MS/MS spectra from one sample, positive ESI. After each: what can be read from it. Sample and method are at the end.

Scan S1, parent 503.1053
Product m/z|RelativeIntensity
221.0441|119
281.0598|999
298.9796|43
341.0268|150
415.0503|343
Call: Reads as siloxane background ion. A better scan would help confirm this. RT 28.9 min.

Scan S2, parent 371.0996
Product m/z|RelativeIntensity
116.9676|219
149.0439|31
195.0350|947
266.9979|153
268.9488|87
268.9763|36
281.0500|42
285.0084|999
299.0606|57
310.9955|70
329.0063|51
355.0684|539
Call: Reads as siloxane background ion. RT 28.9 min.

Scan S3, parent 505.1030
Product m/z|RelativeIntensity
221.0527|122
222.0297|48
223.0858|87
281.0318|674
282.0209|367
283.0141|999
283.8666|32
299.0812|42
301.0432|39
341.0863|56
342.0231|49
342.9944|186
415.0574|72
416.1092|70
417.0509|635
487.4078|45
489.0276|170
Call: Reads as siloxane background ion. A better scan would help confirm this. RT 29.0 min.

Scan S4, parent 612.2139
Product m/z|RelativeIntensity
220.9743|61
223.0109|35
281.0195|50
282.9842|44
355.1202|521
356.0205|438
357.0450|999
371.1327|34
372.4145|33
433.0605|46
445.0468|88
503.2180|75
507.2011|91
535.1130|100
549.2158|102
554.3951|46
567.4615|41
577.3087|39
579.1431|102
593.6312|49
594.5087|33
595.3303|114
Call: Reads as siloxane background ion. A better scan would help confirm this. RT 29.1 min.

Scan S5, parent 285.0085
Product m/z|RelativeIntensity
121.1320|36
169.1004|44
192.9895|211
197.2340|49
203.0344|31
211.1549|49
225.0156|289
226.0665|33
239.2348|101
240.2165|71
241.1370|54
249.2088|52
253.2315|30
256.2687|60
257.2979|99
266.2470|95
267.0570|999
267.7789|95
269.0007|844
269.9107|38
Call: Reads as inorganic or metal-containing ion. A better scan would help confirm this. RT 29.1 min.

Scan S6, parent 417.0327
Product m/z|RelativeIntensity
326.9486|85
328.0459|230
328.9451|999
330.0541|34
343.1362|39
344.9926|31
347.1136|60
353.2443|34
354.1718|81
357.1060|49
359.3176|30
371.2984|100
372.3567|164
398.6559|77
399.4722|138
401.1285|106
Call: Reads as inorganic or metal-containing ion. A better scan would help confirm this. RT 29.2 min.

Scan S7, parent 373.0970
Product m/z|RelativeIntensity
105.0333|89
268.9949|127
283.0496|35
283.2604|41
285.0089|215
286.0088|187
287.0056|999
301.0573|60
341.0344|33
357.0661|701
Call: Tentative formulas, best first: C13H17N4O9+ 0.12. RT 29.2 min.

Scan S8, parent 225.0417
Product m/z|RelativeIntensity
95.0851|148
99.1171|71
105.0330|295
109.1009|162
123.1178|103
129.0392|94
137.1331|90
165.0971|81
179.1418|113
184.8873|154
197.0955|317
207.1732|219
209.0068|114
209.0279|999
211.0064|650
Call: No confident match or formula. RT 29.4 min.

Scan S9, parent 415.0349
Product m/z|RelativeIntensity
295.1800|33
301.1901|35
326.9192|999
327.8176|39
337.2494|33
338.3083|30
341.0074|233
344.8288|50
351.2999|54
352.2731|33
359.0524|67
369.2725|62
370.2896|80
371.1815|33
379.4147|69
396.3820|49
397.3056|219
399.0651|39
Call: Reads as inorganic or metal-containing ion. A better scan would help confirm this. RT 29.5 min.

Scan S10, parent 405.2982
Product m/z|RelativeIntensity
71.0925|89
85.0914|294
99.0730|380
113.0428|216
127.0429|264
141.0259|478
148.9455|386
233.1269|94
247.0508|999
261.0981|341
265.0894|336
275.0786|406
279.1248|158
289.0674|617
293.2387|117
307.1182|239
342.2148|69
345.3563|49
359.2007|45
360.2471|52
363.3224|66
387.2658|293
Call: Tentative composition C25H41O4+. A better scan would help confirm this. Some main peaks are unassigned, so the spectrum may be mixed. RT 29.6 min.

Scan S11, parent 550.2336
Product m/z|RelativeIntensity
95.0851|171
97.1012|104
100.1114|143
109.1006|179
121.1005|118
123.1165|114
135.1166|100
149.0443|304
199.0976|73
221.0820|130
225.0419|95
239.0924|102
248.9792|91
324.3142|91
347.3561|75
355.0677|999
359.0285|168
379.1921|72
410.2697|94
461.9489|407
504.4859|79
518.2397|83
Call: Small ions: 135.1166 C10H15+, 123.1165 C9H15+, 121.1005 C9H13+, 109.1006 C8H13+, 100.1114 C6H14N+, 97.1012 C7H13+, 95.0851 C7H11+. RT 29.8 min.

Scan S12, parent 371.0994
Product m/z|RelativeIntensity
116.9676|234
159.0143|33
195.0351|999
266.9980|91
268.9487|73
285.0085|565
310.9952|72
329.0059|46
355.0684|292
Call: Reads as siloxane background ion. RT 30.1 min.

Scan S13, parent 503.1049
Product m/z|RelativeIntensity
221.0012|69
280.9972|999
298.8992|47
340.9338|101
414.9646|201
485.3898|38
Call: Reads as siloxane background ion. A better scan would help confirm this. RT 30.1 min.

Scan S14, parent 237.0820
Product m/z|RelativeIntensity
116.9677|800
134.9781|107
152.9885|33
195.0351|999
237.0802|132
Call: Likely calcium adduct ion: CaC8H21O3S+. RT 30.1 min.

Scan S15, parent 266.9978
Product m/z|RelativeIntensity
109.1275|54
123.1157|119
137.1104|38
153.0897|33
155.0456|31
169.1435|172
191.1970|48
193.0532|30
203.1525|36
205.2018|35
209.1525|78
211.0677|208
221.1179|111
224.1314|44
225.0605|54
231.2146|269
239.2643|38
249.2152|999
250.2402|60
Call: No confident match or formula. RT 30.2 min.

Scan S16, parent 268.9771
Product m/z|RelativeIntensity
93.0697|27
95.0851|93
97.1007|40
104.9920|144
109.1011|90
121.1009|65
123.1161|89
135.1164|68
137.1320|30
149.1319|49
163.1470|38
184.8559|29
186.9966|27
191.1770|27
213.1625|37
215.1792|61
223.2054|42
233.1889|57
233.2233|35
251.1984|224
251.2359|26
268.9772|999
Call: Unknown. RT 30.2 min.

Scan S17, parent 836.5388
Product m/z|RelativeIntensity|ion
207.9890|36|
356.1148|53|
357.0845|80|
505.4594|55|C33H61O3+
509.1950|72|
643.4321|245|C35H64O8P+ loss of C11H15NO2
644.4993|44|
651.5676|999|C44H75O3+ loss of C2H4NO7P
695.4983|66|C40H72O7P+ loss of C6H7NO3
738.6718|43|
746.9031|46|
748.4602|63|
749.6125|148|
762.1467|42|
773.1820|63|
776.7572|79|
777.7297|100|
778.7092|54|
792.5800|41|
794.5531|56|
801.6317|70|
818.6277|212|
Call: The ion is C46H79NO10P+. Likely class: Glycerophospholipids. A better scan would help confirm this. RT 30.2 min.

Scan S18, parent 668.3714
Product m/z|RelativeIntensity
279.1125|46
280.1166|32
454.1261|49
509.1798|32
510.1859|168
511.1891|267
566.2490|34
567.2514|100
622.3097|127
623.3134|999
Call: Neutral losses: C2H7N to 623.3134. Tentative formulas, best first: C31H59NO12P+ 0.13. RT 30.3 min.

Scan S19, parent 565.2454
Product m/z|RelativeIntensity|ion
159.0797|130|C11H11O+
175.0150|44|C6H8O4P+
193.0406|49|
213.1623|76|C16H21+
215.1421|360|C15H19O+
223.0508|747|C11H12O3P+
231.0770|31|
241.0615|121|C11H14O4P+
241.1937|37|
243.1739|59|C17H23O+
271.2046|445|C19H27O+
279.1133|647|C15H20O3P+
297.1234|102|C15H22O4P+
335.1755|180|C19H28O3P+
377.0901|188|C15H23O7P2+ loss of C14H20
397.0593|132|C17H19O7P2+ loss of C12H24
453.1206|613|C21H27O7P2+ loss of C8H16
509.1826|999|C25H35O7P2+ loss of C4H8
565.2458|528|precursor
Call: Tentative composition C29H43O7P2+. RT 30.4 min.

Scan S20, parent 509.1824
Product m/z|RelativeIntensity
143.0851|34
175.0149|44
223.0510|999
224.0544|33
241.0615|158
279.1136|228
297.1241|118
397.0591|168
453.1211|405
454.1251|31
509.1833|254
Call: Reads as metal adduct ion. RT 30.5 min.

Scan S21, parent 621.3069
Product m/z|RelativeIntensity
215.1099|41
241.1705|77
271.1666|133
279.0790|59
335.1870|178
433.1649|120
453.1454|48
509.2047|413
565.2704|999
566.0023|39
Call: The ion is C33H51O7P2+. A better scan would help confirm this. Some main peaks are unassigned, so the spectrum may be mixed. RT 30.5 min.

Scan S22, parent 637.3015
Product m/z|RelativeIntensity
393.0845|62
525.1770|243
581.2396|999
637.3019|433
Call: Neutral losses: C4H8 to 581.2396. Tentative formulas, best first: C29H49O15+ 0.73. If right, neutral C29H48O15, [M+H]+. If C29H49O15+: fragment formulas: 581.2396 C25H41O15+, 525.1770 C21H33O15+, 393.0845 C11H21O15+. RT 30.7 min.

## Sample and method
Sample origin: Mus musculus
Instrument: LTQ Orbitrap Velos Pro
Material: lung
Time: 2 days
Method: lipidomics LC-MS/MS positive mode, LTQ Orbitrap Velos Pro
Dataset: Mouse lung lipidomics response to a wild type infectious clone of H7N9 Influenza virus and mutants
Tags: omics, lipidomics, H7N9
Accession: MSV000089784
